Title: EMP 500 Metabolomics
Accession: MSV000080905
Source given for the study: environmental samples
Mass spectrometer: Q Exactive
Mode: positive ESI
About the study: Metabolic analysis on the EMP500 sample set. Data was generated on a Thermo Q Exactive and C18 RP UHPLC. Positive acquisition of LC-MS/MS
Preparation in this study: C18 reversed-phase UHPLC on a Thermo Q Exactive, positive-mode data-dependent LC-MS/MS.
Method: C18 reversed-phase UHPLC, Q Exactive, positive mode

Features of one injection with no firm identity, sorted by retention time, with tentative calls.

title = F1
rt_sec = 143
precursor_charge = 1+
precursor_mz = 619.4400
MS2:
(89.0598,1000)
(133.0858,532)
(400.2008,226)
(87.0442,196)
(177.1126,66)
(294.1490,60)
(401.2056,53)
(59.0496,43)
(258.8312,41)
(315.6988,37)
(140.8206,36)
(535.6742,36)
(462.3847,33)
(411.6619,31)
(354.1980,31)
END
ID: By mass alone: 89.0598 C4H9O2+, 87.0442 C4H7O2+. Commonly read as 89.0598 (polyethylene glycol unit), though other structures fit. Formula: undetermined. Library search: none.

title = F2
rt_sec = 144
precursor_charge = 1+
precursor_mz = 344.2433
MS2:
(173.0996,1000)
(76.0395,511) C2H6NO2+
(185.0995,452)
(95.0855,326) C7H11+
(251.2005,307) C16H27O2+ loss of C2H7NO3
(109.1012,251) C8H13+
(81.0700,236) C6H9+
(326.2338,179) C18H32NO4+ loss of H2O
(161.0995,155)
(233.1900,146) C16H25O+
(67.0546,121) C5H7+
(215.1798,117) C16H23+
(123.1169,113) C9H15+
(308.2218,105) C18H30NO3+ loss of 2 H2O
(280.2266,101) C17H30NO2+ loss of CH2O2 + H2O
(135.1168,101) C10H15+
(121.1013,98) C9H13+
(93.0699,78) C7H9+
(107.0855,78) C8H11+
(133.1011,58) C10H13+
(159.1170,55) C12H15+
(149.1326,53) C11H17+
(69.0701,53) C5H9+
(83.0856,52) C6H11+
(97.1012,50) C7H13+
(145.1012,49) C11H13+
(77.0058,41)
(79.0544,40) C6H7+
(119.0857,40)
(131.0856,32)
(269.2112,32)
(147.1168,31)
END
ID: Likely formula C18H33NO5 ([M+H]+, ion C18H34NO5+). Likely class: Carboxylic acids and derivatives. Estimated probability 0.94.
Chance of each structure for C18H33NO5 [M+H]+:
O=C(O)CNC(=O)CCCCCCCCC(=O)CCCCCCO (in silico): 0.09
16-(carboxymethylamino)-16-oxohexadecanoic acid, O=C(O)CCCCCCCCCCCCCCC(=O)NCC(=O)O (in silico): 0.03
not listed: 0.88

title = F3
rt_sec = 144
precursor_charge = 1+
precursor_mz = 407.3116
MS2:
(326.2324,1000) C18H32NO4+ loss of C2H11NO2
(76.0395,540) C2H6NO2+
(251.2005,490)
(308.2214,358) C18H30NO3+ loss of C2H13NO3
(95.0855,258) C7H11+
(109.1012,244) C8H13+
(233.1901,215)
(81.0700,170) C6H9+
(280.2267,151) C17H30NO2+
(215.1797,148) C16H23+
(121.1012,91) C9H13+
(123.1169,89) C9H15+
(344.2434,88) C18H34NO5+ loss of C2H9NO
(67.0546,85) C5H7+
(135.1169,84) C10H15+
(269.2109,74)
(107.0855,68) C8H11+
(149.1325,66) C11H17+
(327.2357,59)
(133.1011,54) C10H13+
(159.1171,50) C12H15+
(145.1012,49) C11H13+
(93.0699,47) C7H9+
(362.2541,42) C18H36NO6+ loss of C2H7N
(119.0856,39)
(97.1012,38)
(83.0857,36)
(125.0961,36)
(173.1320,36)
(214.1439,32)
(69.0701,31)
(147.1167,30)
END
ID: Ion formula probably C20H43N2O6+. Estimated probability 0.74.
Chance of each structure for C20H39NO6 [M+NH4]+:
O=C(O)CCCNC(=O)CCCCCCCC(O)C(O)CCCCCCO (in silico): 0.09
O=C(O)CNC(=O)CCCCCCCC(O)C(O)CCCCCCCCO (in silico): 0.04
not listed: 0.87

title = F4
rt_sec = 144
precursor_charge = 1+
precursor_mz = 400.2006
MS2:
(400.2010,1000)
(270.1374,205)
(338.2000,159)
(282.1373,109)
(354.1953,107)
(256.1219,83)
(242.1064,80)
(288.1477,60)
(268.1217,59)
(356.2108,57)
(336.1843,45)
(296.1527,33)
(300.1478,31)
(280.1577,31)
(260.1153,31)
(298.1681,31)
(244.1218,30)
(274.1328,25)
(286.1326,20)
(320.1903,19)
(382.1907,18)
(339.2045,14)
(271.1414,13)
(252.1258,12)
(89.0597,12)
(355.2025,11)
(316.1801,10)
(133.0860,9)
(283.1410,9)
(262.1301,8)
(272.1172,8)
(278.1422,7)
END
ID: Likely metal adduct ion. Estimated probability 0.61.

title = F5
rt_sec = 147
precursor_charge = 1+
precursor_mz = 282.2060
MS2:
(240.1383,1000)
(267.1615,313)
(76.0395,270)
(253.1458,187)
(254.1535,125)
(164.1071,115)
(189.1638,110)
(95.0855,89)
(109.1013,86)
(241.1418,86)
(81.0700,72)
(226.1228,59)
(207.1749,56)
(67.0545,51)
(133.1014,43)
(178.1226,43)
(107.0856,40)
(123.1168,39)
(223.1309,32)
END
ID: Ion formula probably C16H28NO3+.

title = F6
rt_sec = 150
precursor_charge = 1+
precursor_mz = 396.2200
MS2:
(76.0395,1000) C2H6NO2+
(249.1848,450) C16H25O2+
(324.2169,449) C18H30NO4+ loss of C3H4S
(81.0700,252) C6H9+
(121.1012,241) C9H13+
(85.0648,232) C5H9O+
(147.1168,199) C11H15+
(231.1746,195) C16H23O+
(133.1012,187) C10H13+
(213.1640,186) C16H21+
(95.0856,182) C7H11+
(93.0699,177) C7H9+
(107.0855,169) C8H11+
(119.0856,136) C9H11+
(135.1169,135) C10H15+
(69.0702,120) C5H9+
(306.2060,108) C18H28NO3+ loss of C3H6OS
(83.0856,104) C6H11+
(67.0546,104) C5H7+
(79.0544,103) C6H7+
(99.0804,102) C6H11O+
(125.0962,102) C8H13O+
(111.0805,91) C7H11O+
(240.1592,87) C13H22NO3+
(105.0699,84) C8H9+
(131.0855,81) C10H11+
(109.1012,80) C8H13+
(278.2101,78) C17H28NO2+
(360.1940,75)
(145.1013,75) C11H13+
(91.0542,74) C7H7+
(267.1952,73) C16H27O3+
(97.0649,69) C6H9O+
(285.1613,69)
(378.2061,65)
(137.0960,65) C9H13O+
END
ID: Ion formula probably C21H34NO4S+. Estimated probability 0.83.

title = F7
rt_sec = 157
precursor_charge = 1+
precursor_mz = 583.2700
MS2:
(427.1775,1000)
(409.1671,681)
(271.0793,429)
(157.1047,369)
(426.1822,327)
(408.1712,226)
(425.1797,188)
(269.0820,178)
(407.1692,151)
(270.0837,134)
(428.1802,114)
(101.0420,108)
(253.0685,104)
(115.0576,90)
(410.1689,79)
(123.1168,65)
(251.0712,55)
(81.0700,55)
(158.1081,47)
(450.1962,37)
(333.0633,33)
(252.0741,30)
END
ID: By mass alone: 123.1168 C9H15+, 81.0700 C6H9+. Formula: undetermined. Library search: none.

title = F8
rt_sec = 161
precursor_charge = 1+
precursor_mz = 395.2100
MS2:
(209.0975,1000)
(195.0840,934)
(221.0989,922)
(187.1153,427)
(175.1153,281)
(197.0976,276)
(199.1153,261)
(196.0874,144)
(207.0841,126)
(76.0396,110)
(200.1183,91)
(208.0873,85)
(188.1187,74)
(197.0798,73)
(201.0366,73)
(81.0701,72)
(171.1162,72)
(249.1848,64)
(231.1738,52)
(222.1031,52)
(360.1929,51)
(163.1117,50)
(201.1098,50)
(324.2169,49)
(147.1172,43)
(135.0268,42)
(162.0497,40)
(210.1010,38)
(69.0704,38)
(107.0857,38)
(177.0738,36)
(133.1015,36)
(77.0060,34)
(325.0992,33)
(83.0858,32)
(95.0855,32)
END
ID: By mass alone: 171.1162 C13H15+, 81.0701 C6H9+, 76.0396 C2H6NO2+. Formula: undetermined. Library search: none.
